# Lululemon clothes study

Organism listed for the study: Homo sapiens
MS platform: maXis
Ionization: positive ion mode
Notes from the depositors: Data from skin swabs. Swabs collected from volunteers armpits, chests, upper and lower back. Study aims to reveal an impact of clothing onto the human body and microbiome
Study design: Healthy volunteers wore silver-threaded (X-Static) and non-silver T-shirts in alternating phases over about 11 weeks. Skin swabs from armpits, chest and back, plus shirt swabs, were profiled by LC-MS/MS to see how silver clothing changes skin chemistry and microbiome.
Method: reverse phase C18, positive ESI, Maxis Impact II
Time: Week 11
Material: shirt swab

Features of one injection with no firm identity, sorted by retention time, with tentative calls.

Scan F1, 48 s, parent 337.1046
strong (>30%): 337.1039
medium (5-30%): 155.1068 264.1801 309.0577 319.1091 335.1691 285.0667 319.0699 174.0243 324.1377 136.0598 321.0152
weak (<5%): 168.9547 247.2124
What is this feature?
The ion is C18H18NaO5+. This ion alone may not settle the call.

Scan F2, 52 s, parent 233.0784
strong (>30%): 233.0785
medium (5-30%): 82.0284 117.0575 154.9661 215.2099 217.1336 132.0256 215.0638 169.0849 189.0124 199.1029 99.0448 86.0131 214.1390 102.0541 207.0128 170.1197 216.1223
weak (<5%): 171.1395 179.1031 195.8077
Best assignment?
Best ion formula, uncertain: C11H14NaO4+. This ion alone may not settle the call.

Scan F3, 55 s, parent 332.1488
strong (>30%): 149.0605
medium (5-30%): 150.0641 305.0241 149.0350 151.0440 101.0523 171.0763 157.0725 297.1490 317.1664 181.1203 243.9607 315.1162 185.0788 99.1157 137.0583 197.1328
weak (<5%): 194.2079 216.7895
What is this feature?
[M+NH4]+ of C18H18O5, probably Diethylene glycol dibenzoate, O=C(OCCOCCOC(=O)c1ccccc1)c1ccccc1. This scan alone may not settle the call.
Fragment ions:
  197.1328 C15H17+ loss of C3H5NO5
  185.0788 C9H13O4+ loss of C9H9NO
  181.1203 C11H17O2+ loss of C7H5NO3
  149.0605 C9H9O2+ (*CCOC(=O)c1ccccc1)
  137.0583 C8H9O2+ (*COC(=O)c1ccccc1)
  99.1157 C7H15+
Structure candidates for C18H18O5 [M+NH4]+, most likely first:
  Diethylene glycol dibenzoate, O=C(OCCOCCOC(=O)c1ccccc1)c1ccccc1 73%
  none of these 27%

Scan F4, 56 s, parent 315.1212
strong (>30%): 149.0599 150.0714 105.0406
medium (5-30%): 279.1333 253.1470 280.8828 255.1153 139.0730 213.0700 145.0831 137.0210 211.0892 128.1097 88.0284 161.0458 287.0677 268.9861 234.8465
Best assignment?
Best ion formula, uncertain: C18H19O5+. This scan alone may not settle the call. Some main peaks are unassigned, so the spectrum may be mixed.

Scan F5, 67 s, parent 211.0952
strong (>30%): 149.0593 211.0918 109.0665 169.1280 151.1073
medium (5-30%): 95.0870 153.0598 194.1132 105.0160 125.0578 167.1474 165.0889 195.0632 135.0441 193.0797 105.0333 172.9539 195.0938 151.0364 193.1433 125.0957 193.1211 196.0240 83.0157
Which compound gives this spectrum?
Losses from the precursor: CH2O2 to 165.0889, C3H2O3 to 125.0957. Fragments with one fitting formula: 95.0870 C7H11+.

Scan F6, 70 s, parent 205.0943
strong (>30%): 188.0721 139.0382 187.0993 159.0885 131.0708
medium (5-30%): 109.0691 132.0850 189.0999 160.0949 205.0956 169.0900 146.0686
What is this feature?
Best ion formula, uncertain: C6H13N4O4+. May be an in-source fragment.

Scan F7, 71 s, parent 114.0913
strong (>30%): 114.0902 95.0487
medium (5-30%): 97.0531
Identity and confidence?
The ion is C6H12NO+. This scan alone may not settle the call.

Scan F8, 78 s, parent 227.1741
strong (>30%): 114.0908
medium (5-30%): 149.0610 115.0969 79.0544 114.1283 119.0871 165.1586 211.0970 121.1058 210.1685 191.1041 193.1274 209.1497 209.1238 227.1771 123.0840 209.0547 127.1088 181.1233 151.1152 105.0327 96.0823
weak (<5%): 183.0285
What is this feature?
The ion is C12H23N2O2+. This scan alone may not settle the call.
Fragment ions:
  227.1771 C12H23N2O2+ (precursor)
  181.1233 C11H17O2+ loss of CH6N2
  119.0871 C9H11+ loss of C3H12N2O2
  114.1283 C7H16N+ loss of C5H7NO2
  114.0908 C6H12NO+ loss of C6H11NO
  105.0327 C7H5O+ loss of C5H18N2O
  96.0823 C6H10N+ loss of C6H13NO2
  79.0544 C6H7+ loss of C6H16N2O2

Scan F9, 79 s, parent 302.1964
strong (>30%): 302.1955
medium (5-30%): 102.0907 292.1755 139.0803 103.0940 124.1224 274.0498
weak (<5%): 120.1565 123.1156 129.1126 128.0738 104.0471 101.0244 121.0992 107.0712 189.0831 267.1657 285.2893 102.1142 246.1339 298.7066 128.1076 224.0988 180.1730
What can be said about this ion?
The ion is C15H28NO5+. This scan alone may not settle the call.

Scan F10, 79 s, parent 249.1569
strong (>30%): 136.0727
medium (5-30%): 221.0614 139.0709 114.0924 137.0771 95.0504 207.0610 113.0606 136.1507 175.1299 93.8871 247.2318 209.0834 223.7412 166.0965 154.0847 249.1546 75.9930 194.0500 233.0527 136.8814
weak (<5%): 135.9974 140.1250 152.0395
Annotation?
The ion is C12H22N2NaO2+. This scan alone may not settle the call.
Fragment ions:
  249.1546 C12H22N2NaO2+ (precursor)
  136.0727 C6H11NNaO+ loss of C6H11NO
  114.0924 C6H12NO+ loss of C6H10NNaO
  113.0606 C6H9O2+ loss of C6H13N2Na
  95.0504 C6H7O+ loss of C6H15N2NaO

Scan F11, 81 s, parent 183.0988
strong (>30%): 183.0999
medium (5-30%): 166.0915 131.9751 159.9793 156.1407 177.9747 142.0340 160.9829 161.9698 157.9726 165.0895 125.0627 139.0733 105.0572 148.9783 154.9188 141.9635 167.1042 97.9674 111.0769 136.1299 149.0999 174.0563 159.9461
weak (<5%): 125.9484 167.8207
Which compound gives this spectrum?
Best ion formula, uncertain: C8H16NaO3+. This scan alone may not settle the call.

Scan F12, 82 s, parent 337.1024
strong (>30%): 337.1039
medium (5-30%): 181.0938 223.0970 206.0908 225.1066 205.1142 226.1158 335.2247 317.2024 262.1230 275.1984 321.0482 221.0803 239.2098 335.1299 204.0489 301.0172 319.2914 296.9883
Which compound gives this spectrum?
Best ion formula, uncertain: C18H18NaO5+. This ion alone may not settle the call.

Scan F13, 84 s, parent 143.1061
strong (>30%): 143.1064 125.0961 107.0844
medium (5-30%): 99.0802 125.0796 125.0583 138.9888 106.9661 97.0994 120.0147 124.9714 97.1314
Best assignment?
Likely formula C8H14O2 ([M+H]+, ion C8H15O2+).
Fragment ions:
  143.1064 C8H15O2+ (precursor)
  125.0961 C8H13O+ loss of H2O
  107.0844 C8H11+ loss of 2 H2O
  99.0802 C6H11O+ loss of C2H4O
  97.0994 C7H13+ loss of CH2O2
Structure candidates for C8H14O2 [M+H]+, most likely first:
  6,7-dimethyloxepan-2-one, CC1CCCC(=O)OC1C 11%
  4-butyloxolan-2-one, CCCCC1COC(=O)C1 3%
  none of these 86%

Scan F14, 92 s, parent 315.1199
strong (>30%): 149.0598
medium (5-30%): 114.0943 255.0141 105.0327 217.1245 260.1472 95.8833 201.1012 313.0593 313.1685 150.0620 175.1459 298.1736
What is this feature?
Tentatively Diethylene glycol dibenzoate, O=C(OCCOCCOC(=O)c1ccccc1)c1ccccc1 (C18H18O5, [M+H]+).
Fragment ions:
  217.1245 C14H17O2+ loss of C4H2O3
  149.0598 C9H9O2+ loss of C9H10O3
  105.0327 C7H5O+
Structure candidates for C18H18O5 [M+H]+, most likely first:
  Diethylene glycol dibenzoate, O=C(OCCOCCOC(=O)c1ccccc1)c1ccccc1 56%
  none of these 44%

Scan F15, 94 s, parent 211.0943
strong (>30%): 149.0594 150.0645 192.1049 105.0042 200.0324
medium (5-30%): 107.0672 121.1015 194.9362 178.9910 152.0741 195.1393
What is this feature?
The ion is C11H15O4+. This scan alone may not settle the call.

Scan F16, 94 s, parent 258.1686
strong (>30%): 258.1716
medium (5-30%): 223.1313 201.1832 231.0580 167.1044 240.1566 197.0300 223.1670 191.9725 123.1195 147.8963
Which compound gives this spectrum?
Losses from the precursor: H2O to 240.1566, H2O + NH3 to 223.1313, C3H9NO2 to 167.1044.
